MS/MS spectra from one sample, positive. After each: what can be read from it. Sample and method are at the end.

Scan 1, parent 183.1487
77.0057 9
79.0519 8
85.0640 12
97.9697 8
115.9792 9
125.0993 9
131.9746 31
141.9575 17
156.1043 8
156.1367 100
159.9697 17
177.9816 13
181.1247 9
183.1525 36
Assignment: Ion formula C10H19N2O+; adduct and structure open. This scan alone may not settle the call. Much of the strong signal is not assigned to this ion. Retention time: 2.6 min.

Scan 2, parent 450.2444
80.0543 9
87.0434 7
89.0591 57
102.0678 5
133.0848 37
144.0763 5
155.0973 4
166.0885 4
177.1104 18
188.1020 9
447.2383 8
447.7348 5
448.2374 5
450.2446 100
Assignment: Low-mass fragments fit 89.0591 C4H9O2+, 87.0434 C4H7O2+. Possible markers: 89.0591 (polyethylene glycol unit). No formula scored well. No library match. Retention time: 2.5 min.

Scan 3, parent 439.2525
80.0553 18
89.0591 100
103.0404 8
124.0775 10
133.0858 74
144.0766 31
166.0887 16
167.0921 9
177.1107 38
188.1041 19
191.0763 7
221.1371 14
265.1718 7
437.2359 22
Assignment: Low-mass fragments fit 89.0591 C4H9O2+. Possible markers: 89.0591 (polyethylene glycol unit). No formula scored well. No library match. Retention time: 2.6 min.

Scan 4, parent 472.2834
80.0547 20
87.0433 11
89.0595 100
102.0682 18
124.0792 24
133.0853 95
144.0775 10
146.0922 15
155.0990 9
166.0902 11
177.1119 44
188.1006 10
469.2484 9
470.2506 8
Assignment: Low-mass fragments fit 89.0595 C4H9O2+, 87.0433 C4H7O2+. Possible markers: 89.0595 (polyethylene glycol unit). No formula scored well. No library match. Retention time: 2.6 min.

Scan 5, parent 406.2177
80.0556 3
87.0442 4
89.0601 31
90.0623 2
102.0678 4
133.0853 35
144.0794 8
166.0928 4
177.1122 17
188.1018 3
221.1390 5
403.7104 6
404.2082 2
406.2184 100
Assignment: Low-mass fragments fit 89.0601 C4H9O2+, 87.0442 C4H7O2+. Possible markers: 89.0601 (polyethylene glycol unit). No formula scored well. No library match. Retention time: 2.5 min.

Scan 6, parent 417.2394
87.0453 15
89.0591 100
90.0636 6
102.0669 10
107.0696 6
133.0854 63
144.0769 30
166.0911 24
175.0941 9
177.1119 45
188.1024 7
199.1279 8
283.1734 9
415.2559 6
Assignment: Reads as magnesium adduct ion (MgC13H37N4O9+). Retention time: 2.5 min.

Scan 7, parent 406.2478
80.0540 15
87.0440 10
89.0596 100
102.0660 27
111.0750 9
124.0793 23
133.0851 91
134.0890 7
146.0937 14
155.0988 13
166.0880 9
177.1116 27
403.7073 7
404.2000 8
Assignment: Low-mass fragments fit 89.0596 C4H9O2+, 87.0440 C4H7O2+. Possible markers: 89.0596 (polyethylene glycol unit). No formula scored well. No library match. Retention time: 2.5 min.

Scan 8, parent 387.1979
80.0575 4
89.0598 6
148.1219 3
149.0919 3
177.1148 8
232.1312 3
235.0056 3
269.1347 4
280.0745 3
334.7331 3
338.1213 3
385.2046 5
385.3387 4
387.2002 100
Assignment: Low-mass fragments fit 89.0598 C4H9O2+. Possible markers: 89.0598 (polyethylene glycol unit). No formula scored well. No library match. Retention time: 2.7 min.

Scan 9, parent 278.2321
86.0583 1
88.0754 4 C4H10NO+
132.0816 1
132.1015 2 C6H14NO2+
139.1146 1
143.0961 1
166.1063 1 C6H16NO4+
173.9308 1
186.1844 17 C11H24NO+ loss of C3H8O3
219.1046 1
230.2106 8 C13H28NO2+ loss of CH4O2
260.2286 1
268.0656 1
278.2318 100 C14H32NO4+ (precursor)
Assignment: Best ion formula, uncertain: C14H32NO4+. Retention time: 2.8 min.

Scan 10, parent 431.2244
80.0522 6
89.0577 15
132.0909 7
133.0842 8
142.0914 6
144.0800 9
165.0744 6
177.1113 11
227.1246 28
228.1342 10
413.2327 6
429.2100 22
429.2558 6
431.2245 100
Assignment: Best ion formula, uncertain: C19H36NaO9+. This ion alone may not settle the call. Retention time: 2.7 min.

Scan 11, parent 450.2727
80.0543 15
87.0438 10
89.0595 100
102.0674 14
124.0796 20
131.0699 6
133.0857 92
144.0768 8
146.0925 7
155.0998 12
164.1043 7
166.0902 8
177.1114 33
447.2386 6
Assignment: Low-mass fragments fit 89.0595 C4H9O2+, 87.0438 C4H7O2+. Possible markers: 89.0595 (polyethylene glycol unit). No formula scored well. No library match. Retention time: 2.5 min.

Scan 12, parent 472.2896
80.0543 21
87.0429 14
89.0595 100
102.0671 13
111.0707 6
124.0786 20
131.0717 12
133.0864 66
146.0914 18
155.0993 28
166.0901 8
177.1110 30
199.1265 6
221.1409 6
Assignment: Low-mass fragments fit 146.0914 C5H12N3O2+, 133.0864 C6H13O3+, 89.0595 C4H9O2+, 87.0429 C4H7O2+. Possible markers: 133.0864 (polyethylene glycol unit), 89.0595 (polyethylene glycol unit). No formula scored well. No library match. Retention time: 2.6 min.

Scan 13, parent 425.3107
89.0601 11 C4H9O2+
117.0908 100 C6H13O2+
129.0670 15
146.0928 8
161.1220 9
175.1328 15 C9H19O3+
233.1690 8
243.0982 9
283.1470 7
305.1296 9
328.1462 7
365.1129 10
365.1558 51
366.1681 8
Assignment: Tentatively PPG (7), CC(O)COC(C)COC(C)COC(C)COC(C)COC(C)COC(C)CO (C21H44O8, [M+H]+). Class: Organooxygen compounds. Retention time: 2.8 min.
Ranked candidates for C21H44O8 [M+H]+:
PPG (7), CC(O)COC(C)COC(C)COC(C)COC(C)COC(C)COC(C)CO, p=53%
CC(O)COCC(C)OCC(C)OCC(C)OCC(C)OCC(C)OCC(C)O, p=9%
something else, p=38%

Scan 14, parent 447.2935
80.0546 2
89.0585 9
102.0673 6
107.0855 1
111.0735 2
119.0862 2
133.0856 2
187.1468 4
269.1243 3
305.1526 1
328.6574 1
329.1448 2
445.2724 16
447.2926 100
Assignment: Best ion formula, uncertain: C21H44NaO8+. This ion alone may not settle the call. Retention time: 2.8 min.

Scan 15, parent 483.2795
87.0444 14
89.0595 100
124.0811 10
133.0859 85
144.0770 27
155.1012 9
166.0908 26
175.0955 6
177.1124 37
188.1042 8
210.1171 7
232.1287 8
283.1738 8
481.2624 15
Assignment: Low-mass fragments fit 133.0859 C6H13O3+, 89.0595 C4H9O2+, 87.0444 C4H7O2+. Possible markers: 133.0859 (polyethylene glycol unit), 89.0595 (polyethylene glycol unit). No formula scored well. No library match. Retention time: 2.6 min.

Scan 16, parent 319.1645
95.0858 10 C7H11+
133.0634 12 C9H9O+
134.0600 37 C8H8NO+
148.0748 94 C9H10NO+
161.0622 8
166.0877 68
176.0692 21 C10H10NO2+
187.0757 10 C12H11O2+
194.0806 100 C10H12NO3+
273.1649 19
291.1709 12 C16H23N2O3+ loss of CO
301.1550 22 C17H21N2O3+ loss of H2O
302.1659 22
303.1772 10
Assignment: Likely formula C17H22N2O4 ([M+H]+, ion C17H23N2O4+). This scan alone may not settle the call. Retention time: 2.6 min.
Ranked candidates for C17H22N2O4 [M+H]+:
CCc1c(Cc2[nH]c(C(=O)O)c(C)c2CC)[nH]c(C(=O)O)c1C, p=19%
CCc1c(Cc2[nH]c(C(=O)O)c(CC)c2C)[nH]c(C(=O)O)c1C, p=4%
something else, p=77%

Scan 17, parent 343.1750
121.0656 14
121.1002 16 C9H13+
123.1197 17
135.1194 40
145.1000 33 C11H13+
163.1119 68 C11H15O+
221.1179 14 C13H17O3+
223.1332 100 C13H19O3+
224.1354 18
253.1195 15
281.1358 14 C15H21O5+ loss of C2H6O2
283.1532 63 C15H23O5+ loss of C2H4O2
301.1651 15 C15H25O6+ loss of C2H2O
341.1577 69
Assignment: Best ion formula, uncertain: C17H27O7+. Retention time: 2.8 min.
Ranked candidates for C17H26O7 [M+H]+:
CCC(C)C(OC(C)=O)C1OC(C(=O)OC)=CC(OC(C)=O)C1C, p=5%
CC(=O)OCC1OC(CC=C(C)C)CC(OC(C)=O)C1OC(C)=O, p=5%
something else, p=90%

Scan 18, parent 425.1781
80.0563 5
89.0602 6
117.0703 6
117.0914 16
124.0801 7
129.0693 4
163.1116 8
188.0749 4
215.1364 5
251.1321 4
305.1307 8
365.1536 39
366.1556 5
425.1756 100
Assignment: Low-mass fragments fit 129.0693 C10H9+, 117.0914 C6H13O2+, 117.0703 C9H9+, 89.0602 C4H9O2+. Possible markers: 89.0602 (polyethylene glycol unit). No formula scored well. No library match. Retention time: 2.8 min.

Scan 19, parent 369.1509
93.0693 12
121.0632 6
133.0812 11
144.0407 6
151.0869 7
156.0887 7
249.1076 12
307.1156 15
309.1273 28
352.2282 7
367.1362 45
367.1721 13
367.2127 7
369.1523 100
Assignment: Best ion formula, uncertain: C16H26NaO8+. This scan alone may not settle the call. Retention time: 2.8 min.

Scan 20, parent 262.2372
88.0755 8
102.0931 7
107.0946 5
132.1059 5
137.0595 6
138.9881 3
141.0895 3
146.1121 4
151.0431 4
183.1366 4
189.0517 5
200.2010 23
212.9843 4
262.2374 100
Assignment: Best ion formula, uncertain: C14H32NO3+. This scan alone may not settle the call. Retention time: 2.7 min.

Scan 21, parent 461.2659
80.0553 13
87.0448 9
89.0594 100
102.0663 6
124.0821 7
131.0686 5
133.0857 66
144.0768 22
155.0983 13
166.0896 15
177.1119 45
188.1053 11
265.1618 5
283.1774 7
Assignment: Low-mass fragments fit 89.0594 C4H9O2+, 87.0448 C4H7O2+. Possible markers: 89.0594 (polyethylene glycol unit). No formula scored well. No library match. Retention time: 2.5 min.

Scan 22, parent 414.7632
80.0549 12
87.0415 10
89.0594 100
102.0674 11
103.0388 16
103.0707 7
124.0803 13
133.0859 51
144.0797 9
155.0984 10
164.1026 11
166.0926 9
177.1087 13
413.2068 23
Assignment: Low-mass fragments fit 144.0797 C10H10N+, 133.0859 C6H13O3+, 103.0388 C4H7O3+, 89.0594 C4H9O2+. Possible markers: 133.0859 (polyethylene glycol unit), 89.0594 (polyethylene glycol unit). No formula scored well. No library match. Retention time: 2.5 min.

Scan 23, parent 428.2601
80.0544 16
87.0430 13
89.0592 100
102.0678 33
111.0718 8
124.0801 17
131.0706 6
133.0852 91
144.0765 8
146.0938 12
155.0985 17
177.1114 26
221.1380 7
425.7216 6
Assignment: Low-mass fragments fit 131.0706 C6H11O3+, 89.0592 C4H9O2+, 87.0430 C4H7O2+. Possible markers: 89.0592 (polyethylene glycol unit). No formula scored well. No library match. Retention time: 2.5 min.

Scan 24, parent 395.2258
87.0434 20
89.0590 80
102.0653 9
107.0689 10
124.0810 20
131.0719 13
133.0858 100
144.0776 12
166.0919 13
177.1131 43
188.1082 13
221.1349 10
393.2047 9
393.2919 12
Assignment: Reads as magnesium adduct ion (MgC18H33N3O5+). Retention time: 2.5 min.

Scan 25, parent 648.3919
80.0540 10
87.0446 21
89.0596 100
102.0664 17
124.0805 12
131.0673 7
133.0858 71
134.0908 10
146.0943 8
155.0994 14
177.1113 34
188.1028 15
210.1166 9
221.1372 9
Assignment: Low-mass fragments fit 89.0596 C4H9O2+, 87.0446 C4H7O2+. Possible markers: 89.0596 (polyethylene glycol unit). No formula scored well. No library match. Retention time: 2.7 min.

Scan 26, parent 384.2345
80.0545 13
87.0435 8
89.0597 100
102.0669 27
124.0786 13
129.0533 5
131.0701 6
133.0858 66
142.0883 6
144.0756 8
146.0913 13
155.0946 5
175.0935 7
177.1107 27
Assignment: Low-mass fragments fit 146.0913 C5H12N3O2+, 144.0756 C5H10N3O2+, 89.0597 C4H9O2+, 87.0435 C4H7O2+. Possible markers: 89.0597 (polyethylene glycol unit). No formula scored well. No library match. Retention time: 2.5 min.

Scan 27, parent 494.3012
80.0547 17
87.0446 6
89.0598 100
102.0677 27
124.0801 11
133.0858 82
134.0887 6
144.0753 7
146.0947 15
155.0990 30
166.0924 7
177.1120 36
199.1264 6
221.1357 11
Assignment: Low-mass fragments fit 144.0753 C5H10N3O2+, 89.0598 C4H9O2+, 87.0446 C4H7O2+. Possible markers: 89.0598 (polyethylene glycol unit). No formula scored well. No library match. Retention time: 2.6 min.

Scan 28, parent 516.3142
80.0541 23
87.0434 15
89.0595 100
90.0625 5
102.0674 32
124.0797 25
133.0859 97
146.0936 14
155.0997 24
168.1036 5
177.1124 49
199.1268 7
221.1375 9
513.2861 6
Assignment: Low-mass fragments fit 133.0859 C6H13O3+, 89.0595 C4H9O2+, 87.0434 C4H7O2+. Possible markers: 133.0859 (polyethylene glycol unit), 89.0595 (polyethylene glycol unit). No formula scored well. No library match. Retention time: 2.6 min.

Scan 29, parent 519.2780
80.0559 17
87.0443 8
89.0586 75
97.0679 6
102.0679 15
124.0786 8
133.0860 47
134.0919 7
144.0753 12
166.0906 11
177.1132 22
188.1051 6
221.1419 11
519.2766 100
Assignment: Low-mass fragments fit 133.0860 C6H13O3+, 89.0586 C4H9O2+, 87.0443 C4H7O2+. Possible markers: 133.0860 (polyethylene glycol unit), 89.0586 (polyethylene glycol unit). No formula scored well. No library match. Retention time: 2.8 min.

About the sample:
Organism or sample type: Homo sapiens
Instrument: maXis
Study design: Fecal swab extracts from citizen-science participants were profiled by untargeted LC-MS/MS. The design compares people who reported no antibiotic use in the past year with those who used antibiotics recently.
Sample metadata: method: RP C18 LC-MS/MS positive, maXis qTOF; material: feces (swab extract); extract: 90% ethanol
Data set: AMG 500 antibiotics 09222016
Repository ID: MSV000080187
